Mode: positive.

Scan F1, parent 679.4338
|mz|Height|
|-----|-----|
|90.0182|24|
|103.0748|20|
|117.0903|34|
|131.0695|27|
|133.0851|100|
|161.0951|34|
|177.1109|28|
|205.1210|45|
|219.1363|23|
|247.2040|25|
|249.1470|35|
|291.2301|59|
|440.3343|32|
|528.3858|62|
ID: Fragments with one fitting formula: 133.0851 C6H13O3+, 131.0695 C6H11O3+, 117.0903 C6H13O2+, 103.0748 C5H11O2+. Often a marker: 133.0851 (polyethylene glycol unit); isomers are possible. Ranked ion formulas (unconfirmed): C33H63N2O12+, score 0.20. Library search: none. Observed at 16.7 min.

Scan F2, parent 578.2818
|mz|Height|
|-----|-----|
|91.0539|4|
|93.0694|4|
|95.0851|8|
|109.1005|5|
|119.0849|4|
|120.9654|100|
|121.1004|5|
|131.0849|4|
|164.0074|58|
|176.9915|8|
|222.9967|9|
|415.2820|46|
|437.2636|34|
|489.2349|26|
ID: The ion is C28H46NNaO8P+. Observed at 16.7 min.
Fragment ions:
- 489.2349 = C25H39NaO6P+ (C3H7NO2 lost)
- 437.2636 = C26H38NaO4+ (C2H8NO4P lost)
- 415.2820 = C26H39O4+ (C2H7NNaO4P lost)
- 222.9967 = C4H9NaO7P+
- 176.9915 = C3H7NaO5P+
- 164.0074 = C2H8NNaO4P+
- 121.1004 = C9H13+
- 119.0849 = C9H11+
- 109.1005 = C8H13+
- 95.0851 = C7H11+
- 93.0694 = C7H9+

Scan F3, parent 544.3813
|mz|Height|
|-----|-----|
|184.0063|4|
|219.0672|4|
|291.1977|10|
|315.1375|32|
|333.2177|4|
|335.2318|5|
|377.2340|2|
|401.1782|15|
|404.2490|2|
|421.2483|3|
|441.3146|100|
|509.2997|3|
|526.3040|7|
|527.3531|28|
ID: Best ion formula, uncertain: C29H54NO8+. This scan alone may not settle the call. Much of the strong signal is not assigned to this ion. Observed at 16.8 min.

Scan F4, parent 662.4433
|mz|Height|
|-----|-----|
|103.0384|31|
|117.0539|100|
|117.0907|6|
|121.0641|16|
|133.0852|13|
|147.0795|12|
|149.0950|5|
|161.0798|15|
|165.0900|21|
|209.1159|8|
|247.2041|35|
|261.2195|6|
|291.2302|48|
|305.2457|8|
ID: [M+NH4]+ of C34H60O11; a weak lead is CCCCCCCCCc1ccc(OCCOCCOCCOCCOCCOCCOCCOCCOCC(=O)OC)cc1 or something close to it. Likely class: Phenol ethers. Observed at 16.9 min.
Fragment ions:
- 305.2457 = C20H33O2+
- 291.2302 = C19H31O2+
- 261.2195 = C18H29O+
- 247.2041 = C17H27O+
- 209.1159 = C12H17O3+
- 165.0900 = C10H13O2+
- 161.0798 = C7H13O4+
- 149.0950 = C10H13O+
- 147.0795 = C10H11O+
- 133.0852 = C6H13O3+
- 121.0641 = C8H9O+
- 117.0907 = C6H13O2+
- 117.0539 = C5H9O3+
- 103.0384 = C4H7O3+
Ranked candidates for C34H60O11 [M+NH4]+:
- 0.41 CCCCCCCCCc1ccc(OCCOCCOCCOCCOCCOCCOCCOCCOCC(=O)OC)cc1
- 0.17 CCCCCCCCCc1ccc(OCCOCCOCCOCCOCCOCCOCCOCCOCCC(=O)O)cc1
- 0.42 none of these

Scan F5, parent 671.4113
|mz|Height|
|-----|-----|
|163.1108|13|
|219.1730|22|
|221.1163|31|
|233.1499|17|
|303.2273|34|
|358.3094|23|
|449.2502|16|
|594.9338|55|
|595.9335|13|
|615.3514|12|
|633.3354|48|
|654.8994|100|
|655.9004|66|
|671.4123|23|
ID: Losses from the precursor: C4H8 to 615.3514. Fragments with one fitting formula: 163.1108 C11H15O+. Formula: undetermined. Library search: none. Observed at 17.0 min.

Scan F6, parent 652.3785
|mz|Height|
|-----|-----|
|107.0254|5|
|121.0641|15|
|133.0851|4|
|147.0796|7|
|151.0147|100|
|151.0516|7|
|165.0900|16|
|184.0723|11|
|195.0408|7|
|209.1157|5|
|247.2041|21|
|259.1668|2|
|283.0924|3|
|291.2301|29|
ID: Ranked ion formulas (unconfirmed): C31H59NO11P+, score 0.74. Under C31H59NO11P+: fragment formulas: 291.2301 C19H31O2+, 247.2041 C17H27O+, 209.1157 C12H17O3+, 195.0408 C6H12O5P+, 184.0723 C5H15NO4P+, 165.0900 C10H13O2+, 151.0516 C5H12O3P+, 151.0147 C4H8O4P+, 147.0796 C10H11O+, 121.0641 C8H9O+. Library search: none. Observed at 17.0 min.

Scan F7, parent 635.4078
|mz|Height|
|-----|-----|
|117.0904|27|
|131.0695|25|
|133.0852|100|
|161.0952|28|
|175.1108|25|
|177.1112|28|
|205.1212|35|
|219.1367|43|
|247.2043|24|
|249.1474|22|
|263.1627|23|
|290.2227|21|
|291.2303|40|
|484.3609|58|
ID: Fragments with one fitting formula: 133.0852 C6H13O3+, 131.0695 C6H11O3+, 117.0904 C6H13O2+. Often a marker: 133.0852 (polyethylene glycol unit); isomers are possible. Ranked ion formulas (unconfirmed): C31H59N2O11+, score 0.23. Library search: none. Observed at 17.1 min.

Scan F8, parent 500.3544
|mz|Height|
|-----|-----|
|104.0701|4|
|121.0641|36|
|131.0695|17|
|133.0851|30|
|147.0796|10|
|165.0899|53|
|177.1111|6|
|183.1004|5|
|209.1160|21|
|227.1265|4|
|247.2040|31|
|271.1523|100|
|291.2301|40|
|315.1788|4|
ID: [M+NH4]+ of C27H46O7; a weak lead is CCCCCCCCCc1ccc(OCCOCCOCCOCCOCCC(=O)OC)cc1 or something close to it. Observed at 17.2 min.
Fragment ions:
- 315.1788 = C16H27O6+ (C11H23NO lost)
- 291.2301 = C19H31O2+
- 271.1523 = C14H23O5+
- 247.2040 = C17H27O+
- 227.1265 = C12H19O4+
- 209.1160 = C12H17O3+
- 183.1004 = C10H15O3+
- 165.0899 = C10H13O2+
- 147.0796 = C10H11O+
- 131.0695 = C6H11O3+
- 121.0641 = C8H9O+
Ranked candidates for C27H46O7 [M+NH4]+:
- 0.41 CCCCCCCCCc1ccc(OCCOCCOCCOCCOCCC(=O)OC)cc1
- 0.04 CCCCCCCCCc1ccc(OCCOCCOCCOCCOCCCC(=O)O)cc1
- 0.55 none of these

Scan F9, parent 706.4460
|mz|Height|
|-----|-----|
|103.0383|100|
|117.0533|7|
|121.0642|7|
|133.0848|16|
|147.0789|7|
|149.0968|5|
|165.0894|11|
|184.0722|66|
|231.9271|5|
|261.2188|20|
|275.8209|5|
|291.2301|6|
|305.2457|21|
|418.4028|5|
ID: Fragments with one fitting formula: 121.0642 C8H9O+, 103.0383 C4H7O3+. Formula: undetermined. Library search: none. Observed at 17.2 min.

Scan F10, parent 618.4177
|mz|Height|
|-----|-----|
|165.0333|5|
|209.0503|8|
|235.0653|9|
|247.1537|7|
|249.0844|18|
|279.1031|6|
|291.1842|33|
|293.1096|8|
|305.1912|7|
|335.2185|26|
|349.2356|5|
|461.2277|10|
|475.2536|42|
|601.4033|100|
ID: Best ion formula, uncertain: C32H60NO10+. This scan alone may not settle the call. Observed at 17.3 min.

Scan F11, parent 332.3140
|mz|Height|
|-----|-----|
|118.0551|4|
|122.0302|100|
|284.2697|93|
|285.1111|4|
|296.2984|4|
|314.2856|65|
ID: Best ion formula, uncertain: C19H42NO3+. This scan alone may not settle the call. Observed at 17.3 min.

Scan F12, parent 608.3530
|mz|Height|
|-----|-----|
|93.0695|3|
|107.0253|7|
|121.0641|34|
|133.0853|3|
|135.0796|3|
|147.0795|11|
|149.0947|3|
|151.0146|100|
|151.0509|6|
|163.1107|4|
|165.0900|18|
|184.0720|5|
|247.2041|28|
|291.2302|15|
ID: Ranked ion formulas (unconfirmed): C29H55NO10P+, score 0.55. Top candidate: [M+H]+ of C29H54NO10P. Under C29H55NO10P+: assigned ions: 291.2302 C19H31O2+, 247.2041 C17H27O+, 184.0720 C5H15NO4P+, 165.0900 C10H13O2+, 163.1107 C11H15O+, 151.0509 C5H12O3P+, 151.0146 C4H8O4P+, 147.0795 C10H11O+, 121.0641 C8H9O+. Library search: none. Observed at 17.3 min.

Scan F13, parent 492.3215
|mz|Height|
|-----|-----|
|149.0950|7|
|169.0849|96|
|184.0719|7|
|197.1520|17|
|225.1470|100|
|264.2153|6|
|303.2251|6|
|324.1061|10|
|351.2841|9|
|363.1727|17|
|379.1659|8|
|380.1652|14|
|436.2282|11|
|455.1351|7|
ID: Best ion formula, uncertain: C28H47NO4P+. This scan alone may not settle the call. Observed at 17.4 min.

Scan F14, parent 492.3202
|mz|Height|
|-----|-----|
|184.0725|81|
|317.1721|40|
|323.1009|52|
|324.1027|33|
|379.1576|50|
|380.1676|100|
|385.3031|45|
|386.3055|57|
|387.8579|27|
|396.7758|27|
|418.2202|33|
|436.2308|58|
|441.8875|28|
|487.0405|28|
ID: Best ion formula, uncertain: C28H47NO4P+. This ion alone may not settle the call. Observed at 18.5 min.

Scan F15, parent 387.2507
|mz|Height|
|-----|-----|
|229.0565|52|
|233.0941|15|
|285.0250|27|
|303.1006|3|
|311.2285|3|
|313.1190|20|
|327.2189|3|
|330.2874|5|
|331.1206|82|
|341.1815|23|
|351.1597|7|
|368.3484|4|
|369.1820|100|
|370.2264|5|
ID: Best ion formula, uncertain: C24H35O4+. This scan alone may not settle the call. Much of the strong signal is not assigned to this ion. Observed at 18.9 min.

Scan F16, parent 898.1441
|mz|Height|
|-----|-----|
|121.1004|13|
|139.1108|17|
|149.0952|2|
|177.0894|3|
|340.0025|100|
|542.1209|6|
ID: Fragments with one fitting formula: 139.1108 C9H15O+, 121.1004 C9H13+. Formula: undetermined. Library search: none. Observed at 19.1 min.

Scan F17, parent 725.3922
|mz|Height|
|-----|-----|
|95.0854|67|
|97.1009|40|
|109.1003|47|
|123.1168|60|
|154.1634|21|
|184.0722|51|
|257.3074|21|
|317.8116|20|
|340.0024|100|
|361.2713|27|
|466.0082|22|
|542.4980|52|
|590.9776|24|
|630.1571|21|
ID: Fragments with one fitting formula: 123.1168 C9H15+, 109.1003 C8H13+, 97.1009 C7H13+, 95.0854 C7H11+. Formula: undetermined. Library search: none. Observed at 19.2 min.

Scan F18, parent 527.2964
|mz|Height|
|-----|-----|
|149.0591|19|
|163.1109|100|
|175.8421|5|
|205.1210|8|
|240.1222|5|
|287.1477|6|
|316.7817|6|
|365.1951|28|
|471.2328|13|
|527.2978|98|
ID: C31H43O7+; most likely C31H42O7 as [M+H]+. No structure assigned. Observed at 19.4 min.
Fragment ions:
- 527.2978 = C31H43O7+ precursor
- 365.1951 = C20H29O6+ (C11H14O lost)
- 287.1477 = C14H23O6+
- 205.1210 = C13H17O2+
- 163.1109 = C11H15O+
- 149.0591 = C9H9O2+
Ranked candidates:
- 0.17 CC(C)(C)c1cc(CCC(=O)OCC2(COC(=O)CCc3ccc(O)c(C(C)(C)C)c3)COC2)ccc1O as [M+H]+ (in silico)
- 0.10 CC(C)(C)c1cc(CCC(=O)OCC(CO)(CO)COC(=O)CCc2ccc(O)c(C(C)(C)C)c2)ccc1O as [M+H-H2O]+
- 0.73 none of these

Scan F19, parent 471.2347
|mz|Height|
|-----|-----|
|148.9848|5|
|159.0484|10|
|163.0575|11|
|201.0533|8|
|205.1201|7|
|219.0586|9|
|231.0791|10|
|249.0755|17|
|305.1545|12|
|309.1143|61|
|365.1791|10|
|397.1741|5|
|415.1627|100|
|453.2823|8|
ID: The ion is C27H35O7+. This scan alone may not settle the call. Observed at 19.4 min.

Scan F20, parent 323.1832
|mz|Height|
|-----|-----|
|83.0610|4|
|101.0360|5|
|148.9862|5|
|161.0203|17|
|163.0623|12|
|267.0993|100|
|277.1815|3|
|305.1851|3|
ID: Best ion formula, uncertain: C18H27O5+. This scan alone may not settle the call. Much of the strong signal is not assigned to this ion. Observed at 19.5 min.

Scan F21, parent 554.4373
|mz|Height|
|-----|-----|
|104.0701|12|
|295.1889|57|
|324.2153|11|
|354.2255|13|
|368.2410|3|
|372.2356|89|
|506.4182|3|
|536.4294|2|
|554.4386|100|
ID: Best ion formula, uncertain: C32H60NO6+. This scan alone may not settle the call. Observed at 19.9 min.
Fragment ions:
- 554.4386 = C32H60NO6+ precursor
- 372.2356 = C19H34NO6+ (C13H26 lost)
- 354.2255 = C19H32NO5+
- 324.2153 = C18H30NO4+
- 295.1889 = C17H27O4+
- 104.0701 = C4H10NO2+

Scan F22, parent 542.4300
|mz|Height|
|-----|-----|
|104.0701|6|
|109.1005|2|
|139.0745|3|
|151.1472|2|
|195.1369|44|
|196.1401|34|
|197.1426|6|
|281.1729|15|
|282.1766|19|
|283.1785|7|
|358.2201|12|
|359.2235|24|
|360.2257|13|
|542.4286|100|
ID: Fragments with one fitting formula: 151.1472 C11H19+, 109.1005 C8H13+, 104.0701 C4H10NO2+. Formula: undetermined. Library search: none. Observed at 19.9 min.

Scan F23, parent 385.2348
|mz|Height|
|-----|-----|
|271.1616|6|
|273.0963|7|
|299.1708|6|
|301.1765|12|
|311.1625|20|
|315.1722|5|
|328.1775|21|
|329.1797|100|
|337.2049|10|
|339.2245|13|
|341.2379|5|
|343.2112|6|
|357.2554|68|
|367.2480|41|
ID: The ion is C24H33O4+. This scan alone may not settle the call. Much of the strong signal is not assigned to this ion. Observed at 20.2 min.

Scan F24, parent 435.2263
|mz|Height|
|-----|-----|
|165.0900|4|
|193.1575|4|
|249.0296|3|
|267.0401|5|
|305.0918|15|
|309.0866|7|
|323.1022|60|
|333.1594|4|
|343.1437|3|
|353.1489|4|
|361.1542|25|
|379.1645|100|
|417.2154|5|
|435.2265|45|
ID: Losses from the precursor: C4H8 to 379.1645. Ranked ion formulas (unconfirmed): C24H36O5P+, score 0.45. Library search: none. Observed at 20.2 min.

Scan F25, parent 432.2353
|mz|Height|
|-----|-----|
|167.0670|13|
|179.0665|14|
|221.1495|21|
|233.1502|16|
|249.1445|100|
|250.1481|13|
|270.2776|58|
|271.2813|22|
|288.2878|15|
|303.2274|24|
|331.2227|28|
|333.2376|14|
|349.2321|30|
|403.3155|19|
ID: Formula: undetermined. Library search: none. Observed at 20.3 min.

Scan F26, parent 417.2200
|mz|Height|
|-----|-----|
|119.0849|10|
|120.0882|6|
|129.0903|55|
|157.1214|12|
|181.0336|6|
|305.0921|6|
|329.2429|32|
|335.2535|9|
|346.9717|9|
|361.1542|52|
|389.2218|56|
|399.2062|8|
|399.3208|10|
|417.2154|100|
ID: Fragments with one fitting formula: 157.1214 C9H17O2+, 129.0903 C7H13O2+, 119.0849 C9H11+. Formula: undetermined. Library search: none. Observed at 20.4 min.

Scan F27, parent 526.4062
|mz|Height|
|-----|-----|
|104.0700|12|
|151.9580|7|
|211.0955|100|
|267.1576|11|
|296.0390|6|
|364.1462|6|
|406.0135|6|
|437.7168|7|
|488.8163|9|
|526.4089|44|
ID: Best ion formula, uncertain: C30H56NO6+. This scan alone may not settle the call. Observed at 20.6 min.
Fragment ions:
- 526.4089 = C30H56NO6+ precursor
- 267.1576 = C15H23O4+
- 211.0955 = C11H15O4+
- 104.0700 = C4H10NO2+

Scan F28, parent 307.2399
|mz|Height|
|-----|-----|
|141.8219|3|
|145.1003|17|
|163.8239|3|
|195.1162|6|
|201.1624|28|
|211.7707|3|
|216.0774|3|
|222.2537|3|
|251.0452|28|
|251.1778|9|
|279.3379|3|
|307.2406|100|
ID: Losses from the precursor: C4H8 to 251.1778. Fragments with one fitting formula: 145.1003 C11H13+. Formula: undetermined. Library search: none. Observed at 20.6 min.

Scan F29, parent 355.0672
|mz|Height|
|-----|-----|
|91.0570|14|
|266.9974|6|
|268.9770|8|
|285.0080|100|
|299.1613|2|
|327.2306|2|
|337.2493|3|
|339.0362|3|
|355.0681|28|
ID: Reads as siloxane background ion. Observed at 20.8 min.

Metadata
Species: Homo sapiens
MS platform: LTQ Orbitrap Velos
Preparation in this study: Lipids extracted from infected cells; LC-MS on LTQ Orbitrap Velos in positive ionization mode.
Sample metadata: dose: MOI 5; strain: 2B4; treatment: mock infection; time: 36 h post-infection; method: lipidomics, positive ionization, LTQ Orbitrap Velos; material: cells
Project: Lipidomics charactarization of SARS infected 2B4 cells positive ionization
